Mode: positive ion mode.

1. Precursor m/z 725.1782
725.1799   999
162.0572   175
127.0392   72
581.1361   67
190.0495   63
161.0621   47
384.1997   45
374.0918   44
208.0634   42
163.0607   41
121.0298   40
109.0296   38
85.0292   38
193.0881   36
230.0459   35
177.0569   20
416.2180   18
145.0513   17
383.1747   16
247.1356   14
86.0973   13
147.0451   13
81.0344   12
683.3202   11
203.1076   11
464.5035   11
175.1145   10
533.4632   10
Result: By mass alone: 127.0392 C6H7O3+, 86.0973 C5H12N+, 85.0292 C4H5O2+, 81.0344 C5H5O+. Observed at 2.3 min.

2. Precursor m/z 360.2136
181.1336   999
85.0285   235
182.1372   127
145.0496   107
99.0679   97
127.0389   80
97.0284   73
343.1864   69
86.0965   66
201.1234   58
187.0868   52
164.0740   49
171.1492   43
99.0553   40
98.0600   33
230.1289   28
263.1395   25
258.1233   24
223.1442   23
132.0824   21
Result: Tentative composition C16H30N3O6+. Confidence 0.59. Observed at 2.3 min.
Peak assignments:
  85.0285 = C4H5O2+
  86.0965 = C5H12N+
  97.0284 = C5H5O2+
  99.0553 = C4H7N2O+
  127.0389 = C6H7O3+
  145.0496 = C6H9O4+
  171.1492 = C9H19N2O+
  181.1336 = C10H17N2O+
  187.0868 = C11H11N2O+
  201.1234 = C9H17N2O3+
  343.1864 = C16H27N2O6+

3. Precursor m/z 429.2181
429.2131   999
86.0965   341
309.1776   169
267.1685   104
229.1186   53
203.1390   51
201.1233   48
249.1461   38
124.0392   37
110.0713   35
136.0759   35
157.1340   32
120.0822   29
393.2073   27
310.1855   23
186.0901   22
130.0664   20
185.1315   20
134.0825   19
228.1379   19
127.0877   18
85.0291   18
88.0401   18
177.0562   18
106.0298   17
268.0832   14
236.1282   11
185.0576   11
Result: By mass alone: 157.1340 C8H17N2O+, 136.0759 C8H10NO+, 88.0401 C3H6NO2+, 86.0965 C5H12N+, 85.0291 C4H5O2+. Possible markers: 86.0965 (leucine or isoleucine immonium). Observed at 2.3 min.

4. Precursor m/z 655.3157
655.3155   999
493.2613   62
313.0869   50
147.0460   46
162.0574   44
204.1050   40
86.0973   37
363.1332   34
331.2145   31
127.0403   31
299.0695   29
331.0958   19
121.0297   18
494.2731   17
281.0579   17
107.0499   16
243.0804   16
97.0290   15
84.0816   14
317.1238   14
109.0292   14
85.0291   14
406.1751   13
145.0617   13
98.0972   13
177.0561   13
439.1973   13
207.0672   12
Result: Precursor loses C6H10O5 to 493.2613. By mass alone: 109.0292 C6H5O2+, 107.0499 C7H7O+, 98.0972 C6H12N+, 97.0290 C5H5O2+, 86.0973 C5H12N+, 85.0291 C4H5O2+, 84.0816 C5H10N+. Possible markers: 86.0973 (leucine or isoleucine immonium), 84.0816 (lysine or pipecolate immonium). Observed at 2.3 min.

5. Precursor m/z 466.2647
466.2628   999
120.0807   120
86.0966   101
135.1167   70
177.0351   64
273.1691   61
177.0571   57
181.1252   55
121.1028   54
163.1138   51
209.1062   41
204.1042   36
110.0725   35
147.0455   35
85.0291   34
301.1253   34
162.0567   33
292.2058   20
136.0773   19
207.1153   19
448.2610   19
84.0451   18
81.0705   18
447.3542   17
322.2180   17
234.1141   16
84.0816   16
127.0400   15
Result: By mass alone: 135.1167 C10H15+, 120.0807 C8H10N+, 86.0966 C5H12N+, 85.0291 C4H5O2+, 84.0816 C5H10N+, 84.0451 C4H6NO+, 81.0705 C6H9+. Possible markers: 120.0807 (phenylalanine immonium), 86.0966 (leucine or isoleucine immonium). Observed at 2.3 min.

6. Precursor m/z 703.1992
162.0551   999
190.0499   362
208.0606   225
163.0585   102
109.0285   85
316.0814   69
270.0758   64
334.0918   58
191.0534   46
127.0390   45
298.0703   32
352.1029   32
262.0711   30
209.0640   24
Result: Tentative formulas, best first: C29H39N2O16S+ 0.13. Observed at 2.3 min.

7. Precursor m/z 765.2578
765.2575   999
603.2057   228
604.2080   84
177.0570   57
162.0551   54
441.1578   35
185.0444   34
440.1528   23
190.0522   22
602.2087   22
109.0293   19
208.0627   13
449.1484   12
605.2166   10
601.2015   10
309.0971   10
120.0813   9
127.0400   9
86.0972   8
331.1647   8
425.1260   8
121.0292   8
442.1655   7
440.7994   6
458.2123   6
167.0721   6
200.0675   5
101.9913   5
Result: Tentatively Eleutheroside E, COc1cc(C2OCC3C(c4cc(OC)c(OC5OC(CO)C(O)C(O)C5O)c(OC)c4)OCC23)cc(OC)c1OC1OC(CO)C(O)C(O)C1O or a related isomer (C34H46O18, [M+Na]+). Class: Lignan glycosides. Confidence 0.57. Observed at 2.3 min.
Structure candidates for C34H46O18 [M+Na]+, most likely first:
  Eleutheroside E, COc1cc(C2OCC3C(c4cc(OC)c(OC5OC(CO)C(O)C(O)C5O)c(OC)c4)OCC23)cc(OC)c1OC1OC(CO)C(O)C(O)C1O (0.57)
  COc1cc2c(c(OC)c1OC1OC(CO)C(O)C(O)C1O)C1c3c(cc(OC)c(OC4OC(CO)C(O)C(O)C4O)c3OC)OCC(C2)C1CO (in silico) (0.04)
  other (0.39)
Peak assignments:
  109.0293 = C6H5O2+
  185.0444 = C8H9O5+
  309.0971 = C15H17O7+
  449.1484 = C15H29O15+
  603.2057 = C28H36NaO13+
  765.2575 = C34H46NaO18+ (precursor)

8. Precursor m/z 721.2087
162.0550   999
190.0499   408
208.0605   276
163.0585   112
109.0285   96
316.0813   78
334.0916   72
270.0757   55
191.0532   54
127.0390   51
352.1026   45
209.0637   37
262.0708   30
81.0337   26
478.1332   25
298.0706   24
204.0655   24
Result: Tentative composition C32H42KO16+. This ion alone may not settle the call. Some main peaks are unassigned, so the spectrum may be mixed. Observed at 2.3 min.

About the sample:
Organism or sample type: Zea mays
Acquired on: Q-Exactive
Preparation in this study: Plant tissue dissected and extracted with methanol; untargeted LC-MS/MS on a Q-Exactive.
Treatment: untreated control
Material: corn plant tissue
Extract: methanol
Data set: Corn-Bacillus Interaction V
Tags: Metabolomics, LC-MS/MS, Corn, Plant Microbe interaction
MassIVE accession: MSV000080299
